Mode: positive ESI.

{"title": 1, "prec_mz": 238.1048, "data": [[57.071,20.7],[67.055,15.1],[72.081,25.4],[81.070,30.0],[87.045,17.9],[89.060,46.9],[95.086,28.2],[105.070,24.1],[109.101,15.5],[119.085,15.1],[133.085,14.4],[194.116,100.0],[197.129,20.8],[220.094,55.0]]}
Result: Fragments with one fitting formula: 109.101 C8H13+, 95.086 C7H11+, 89.060 C4H9O2+, 87.045 C4H7O2+, 81.070 C6H9+, 72.081 C4H10N+, 67.055 C5H7+. Commonly read as 89.060 (polyethylene glycol unit), though other structures fit. Formula: undetermined. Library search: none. RT 627 s.

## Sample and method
Sample origin: Nostoc punctiforme
Instrument: Q Exactive
Preparation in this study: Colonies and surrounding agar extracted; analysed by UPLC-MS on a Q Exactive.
Sample metadata: medium: BG11 agar (with nitrogen); extract: colony and surrounding agar; strain: ATCC 29133 (PCC 73102); genotype: pks2 knockout
Project: Nostoc punctiforme ATCC 29133
